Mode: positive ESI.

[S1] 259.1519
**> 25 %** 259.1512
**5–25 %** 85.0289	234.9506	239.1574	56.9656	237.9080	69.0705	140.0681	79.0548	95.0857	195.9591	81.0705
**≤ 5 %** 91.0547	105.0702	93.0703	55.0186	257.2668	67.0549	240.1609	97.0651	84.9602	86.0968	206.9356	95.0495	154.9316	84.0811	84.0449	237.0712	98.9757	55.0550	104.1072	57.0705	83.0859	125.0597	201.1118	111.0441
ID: Fragments with one fitting formula: 105.0702 C8H9+, 104.1072 C5H14NO+, 95.0857 C7H11+, 93.0703 C7H9+, 91.0547 C7H7+, 86.0968 C5H12N+, 84.0811 C5H10N+, 84.0449 C4H6NO+, 83.0859 C6H11+, 81.0705 C6H9+, 79.0548 C6H7+, 69.0705 C5H9+, 67.0549 C5H7+, 57.0705 C4H9+, 55.0550 C4H7+, 55.0186 C3H3O+. Formula: undetermined. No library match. Elutes at 2.2 min.

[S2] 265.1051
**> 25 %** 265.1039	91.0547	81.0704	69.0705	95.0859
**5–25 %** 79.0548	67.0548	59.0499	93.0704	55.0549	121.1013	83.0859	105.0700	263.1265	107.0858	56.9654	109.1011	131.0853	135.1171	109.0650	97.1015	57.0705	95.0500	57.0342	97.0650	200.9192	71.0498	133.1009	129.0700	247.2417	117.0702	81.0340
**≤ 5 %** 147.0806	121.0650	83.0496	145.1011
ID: Fragments with one fitting formula: 145.1011 C11H13+, 135.1171 C10H15+, 129.0700 C10H9+, 121.1013 C9H13+, 121.0650 C8H9O+, 109.1011 C8H13+, 109.0650 C7H9O+, 107.0858 C8H11+, 105.0700 C8H9+, 97.1015 C7H13+, 97.0650 C6H9O+, 95.0859 C7H11+, 95.0500 C6H7O+, 93.0704 C7H9+, 91.0547 C7H7+, 83.0859 C6H11+, 83.0496 C5H7O+, 81.0704 C6H9+, 81.0340 C5H5O+, 79.0548 C6H7+, 71.0498 C4H7O+, 69.0705 C5H9+, 67.0548 C5H7+, 59.0499 C3H7O+, 57.0705 C4H9+, 57.0342 C3H5O+, 55.0549 C4H7+. Formula: undetermined. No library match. Elutes at 2.2 min.

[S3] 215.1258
**> 25 %** 215.1247 [C9H20NaO4+ (precursor)]
**5–25 %** 95.0859 [C7H11+]	55.0550 [C4H7+]	81.0704 [C6H9+]	67.0549 [C5H7+]	166.0652	98.9757	88.0761	56.9655	155.0703	111.0444	87.0557	69.0705 [C5H9+]	91.0547 [C7H7+]	192.9487	83.0860 [C6H11+]
**≤ 5 %** 79.0548 [C6H7+]	83.0497 [C5H7O+]	157.0264	173.0806	133.1009	84.9600	93.0701 [C7H9+]	131.9295	107.0857 [C8H11+]	105.0698 [C8H9+]	110.9755	119.0854 [C9H11+ (loss of H9NaO4)]	193.9471	71.0495 [C4H7O+]	126.0548	172.0964	109.1013 [C8H13+]	109.0648 [C7H9O+]	84.0447	78.0469 [C6H6+•]
ID: Tentative composition C9H20NaO4+. The call may need more than this one scan. Confidence 0.55. Elutes at 2.2 min.

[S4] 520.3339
**> 25 %** 89.0602 [C4H9O2+]	70.0658	133.0861 [C6H13O3+]	84.0813	86.0970	72.0813	129.1022	177.1123 [C8H17O4+]
**5–25 %** 84.0450	110.0718	104.1078	503.3101	120.0809	184.0729 [C9H12O4+•]	102.0553	87.0444 [C4H7O2+]	56.0502	136.0759	74.0606
**≤ 5 %** 221.1375	136.0621	60.0451	152.0567	88.0397	69.0706	81.0340
ID: Tentative composition C22H50NO12+. A better scan would help confirm this. Confidence 0.76. Elutes at 2.2 min.

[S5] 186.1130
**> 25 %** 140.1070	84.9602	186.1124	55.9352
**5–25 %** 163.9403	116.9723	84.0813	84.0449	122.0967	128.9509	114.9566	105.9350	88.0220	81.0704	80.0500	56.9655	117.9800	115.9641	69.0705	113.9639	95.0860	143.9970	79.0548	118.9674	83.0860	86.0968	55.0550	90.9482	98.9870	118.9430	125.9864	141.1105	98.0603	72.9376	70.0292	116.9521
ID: C9H16NO3+; most likely C9H15NO3 as [M+H]+. No structure assigned. Some main peaks are unassigned, so the spectrum may be mixed. Elutes at 2.2 min.

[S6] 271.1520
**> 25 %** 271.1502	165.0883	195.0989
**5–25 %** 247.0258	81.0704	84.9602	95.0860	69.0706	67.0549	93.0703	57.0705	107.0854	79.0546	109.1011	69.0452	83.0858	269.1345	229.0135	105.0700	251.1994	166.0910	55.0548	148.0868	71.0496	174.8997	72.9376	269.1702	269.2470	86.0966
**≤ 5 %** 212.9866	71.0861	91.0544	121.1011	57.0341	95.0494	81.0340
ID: Fragments with one fitting formula: 148.0868 C8H10N3+, 109.1011 C8H13+, 107.0854 C8H11+, 105.0700 C8H9+, 95.0860 C7H11+, 93.0703 C7H9+, 86.0966 C5H12N+, 83.0858 C6H11+, 81.0704 C6H9+, 79.0546 C6H7+, 71.0496 C4H7O+, 69.0706 C5H9+, 69.0452 C3H5N2+, 67.0549 C5H7+, 57.0705 C4H9+, 55.0548 C4H7+. Formula: undetermined. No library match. Elutes at 2.3 min.

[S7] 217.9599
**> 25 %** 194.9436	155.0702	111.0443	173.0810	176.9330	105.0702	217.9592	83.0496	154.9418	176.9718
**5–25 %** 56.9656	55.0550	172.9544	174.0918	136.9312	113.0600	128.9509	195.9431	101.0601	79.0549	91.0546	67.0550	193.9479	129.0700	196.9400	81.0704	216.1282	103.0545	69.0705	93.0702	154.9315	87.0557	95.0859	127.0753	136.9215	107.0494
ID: Likely inorganic or metal-containing ion. Confidence 0.80. Elutes at 2.3 min.

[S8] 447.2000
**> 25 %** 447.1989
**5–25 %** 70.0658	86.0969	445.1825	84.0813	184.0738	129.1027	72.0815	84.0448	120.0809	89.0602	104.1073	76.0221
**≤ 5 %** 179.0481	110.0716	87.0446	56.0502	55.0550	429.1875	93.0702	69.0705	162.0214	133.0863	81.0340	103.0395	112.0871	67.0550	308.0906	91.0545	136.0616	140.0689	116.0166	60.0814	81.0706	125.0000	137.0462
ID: Fragments with one fitting formula: 137.0462 C5H5N4O+, 133.0863 C6H13O3+, 129.1027 C6H13N2O+, 120.0809 C8H10N+, 112.0871 C5H10N3+, 110.0716 C5H8N3+, 104.1073 C5H14NO+, 103.0395 C4H7O3+, 93.0702 C7H9+, 91.0545 C7H7+, 89.0602 C4H9O2+, 87.0446 C4H7O2+, 86.0969 C5H12N+, 84.0813 C5H10N+, 84.0448 C4H6NO+, 81.0706 C6H9+, 81.0340 C5H5O+, 72.0815 C4H10N+, 70.0658 C4H8N+, 69.0705 C5H9+, 67.0550 C5H7+, 60.0814 C3H10N+, 56.0502 C3H6N+, 55.0550 C4H7+. Formula: undetermined. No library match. Elutes at 2.3 min.

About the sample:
Organism or sample type: Mus musculus
Mass spectrometer: Q Exactive
Sample: latitude and longitude as deposited: 35.19 N, 97.44 W; extract: methanol-water (1:1); method: C8 column, positive mode, Q Exactive; material: heart slices
Dataset: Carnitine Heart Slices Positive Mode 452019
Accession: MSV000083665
